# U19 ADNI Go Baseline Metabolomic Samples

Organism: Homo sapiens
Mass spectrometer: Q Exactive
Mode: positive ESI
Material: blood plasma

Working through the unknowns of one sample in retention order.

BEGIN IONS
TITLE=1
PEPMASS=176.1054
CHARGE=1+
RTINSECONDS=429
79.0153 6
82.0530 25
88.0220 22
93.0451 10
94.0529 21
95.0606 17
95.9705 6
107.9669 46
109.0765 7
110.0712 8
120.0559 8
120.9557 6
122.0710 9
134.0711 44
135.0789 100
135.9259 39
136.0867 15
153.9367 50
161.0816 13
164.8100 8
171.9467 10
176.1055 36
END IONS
Fragments with one fitting formula: 136.0867 C7H10N3+, 134.0711 C7H8N3+, 122.0710 C6H8N3+, 120.0559 C6H6N3+, 110.0712 C5H8N3+, 109.0765 C6H9N2+. No confident formula. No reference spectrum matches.

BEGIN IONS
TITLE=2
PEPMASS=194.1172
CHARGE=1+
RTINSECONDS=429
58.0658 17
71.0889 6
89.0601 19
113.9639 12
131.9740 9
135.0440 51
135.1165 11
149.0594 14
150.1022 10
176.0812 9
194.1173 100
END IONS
C11H16NO2+; most likely C11H15NO2 as [M+H]+. No structure assigned.
Peak formulas, by exact mass: 194.1173 = C11H16NO2+ (precursor); 149.0594 = C9H9O2+ (C2H7N lost); 135.1165 = C10H15+ (CHNO2 lost); 135.0440 = C8H7O2+ (C3H9N lost); 58.0658 = C3H8N+

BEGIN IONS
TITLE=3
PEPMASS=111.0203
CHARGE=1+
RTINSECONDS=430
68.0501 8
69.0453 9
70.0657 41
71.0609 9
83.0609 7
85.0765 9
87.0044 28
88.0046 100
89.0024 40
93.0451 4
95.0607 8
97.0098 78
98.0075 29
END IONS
No confident formula. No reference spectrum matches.

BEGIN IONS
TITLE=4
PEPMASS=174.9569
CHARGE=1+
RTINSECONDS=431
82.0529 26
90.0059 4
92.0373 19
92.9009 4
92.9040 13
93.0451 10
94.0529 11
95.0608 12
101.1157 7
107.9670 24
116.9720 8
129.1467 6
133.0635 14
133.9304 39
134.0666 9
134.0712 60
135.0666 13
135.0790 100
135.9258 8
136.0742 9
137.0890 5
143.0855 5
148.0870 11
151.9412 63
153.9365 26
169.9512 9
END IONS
Likely inorganic or metal-containing ion. This scan alone may not settle the call.

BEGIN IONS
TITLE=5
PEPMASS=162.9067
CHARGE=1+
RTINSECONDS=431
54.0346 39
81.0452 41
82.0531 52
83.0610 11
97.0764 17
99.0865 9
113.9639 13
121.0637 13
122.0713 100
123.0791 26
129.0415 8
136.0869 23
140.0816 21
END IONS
No confident formula. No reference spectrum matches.

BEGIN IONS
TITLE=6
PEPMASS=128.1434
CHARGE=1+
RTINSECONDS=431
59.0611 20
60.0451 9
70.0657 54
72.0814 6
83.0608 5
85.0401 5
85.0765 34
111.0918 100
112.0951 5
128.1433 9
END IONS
C8H18N+; most likely C8H17N as [M+H]+. No structure assigned. Much of the strong signal is not assigned to this ion.

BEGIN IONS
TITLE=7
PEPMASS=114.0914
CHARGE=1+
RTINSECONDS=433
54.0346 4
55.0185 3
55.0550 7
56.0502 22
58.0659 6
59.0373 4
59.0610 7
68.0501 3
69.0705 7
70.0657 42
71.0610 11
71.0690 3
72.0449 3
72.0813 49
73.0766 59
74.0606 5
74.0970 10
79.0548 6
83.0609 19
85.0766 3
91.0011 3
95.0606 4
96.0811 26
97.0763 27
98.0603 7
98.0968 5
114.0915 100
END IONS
C6H12NO+; most likely C6H11NO as [M+H]+. No structure assigned.
Peak formulas, by exact mass: 114.0915 = C6H12NO+ (precursor); 98.0603 = C5H8NO+ (CH4 lost); 96.0811 = C6H10N+ (H2O lost); 79.0548 = C6H7+ (H2O + NH3 lost); 74.0606 = C3H8NO+ (C3H4 lost); 72.0813 = C4H10N+ (C2H2O lost); 72.0449 = C3H6NO+ (C3H6 lost); 70.0657 = C4H8N+ (C2H4O lost); 69.0705 = C5H9+ (CH3NO lost); 68.0501 = C4H6N+ (C2H6O lost); 58.0659 = C3H8N+ (C3H4O lost); 56.0502 = C3H6N+ (C3H6O lost); 55.0550 = C4H7+ (C2H5NO lost); 55.0185 = C3H3O+ (C3H9N lost); 54.0346 = C3H4N+ (C3H8O lost)

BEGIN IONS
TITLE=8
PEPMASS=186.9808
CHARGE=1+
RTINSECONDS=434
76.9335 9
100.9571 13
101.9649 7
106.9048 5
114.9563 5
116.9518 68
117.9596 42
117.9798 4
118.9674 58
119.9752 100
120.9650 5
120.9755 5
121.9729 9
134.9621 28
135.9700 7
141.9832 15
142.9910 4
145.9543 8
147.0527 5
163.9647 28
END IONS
Likely inorganic or metal-containing ion.
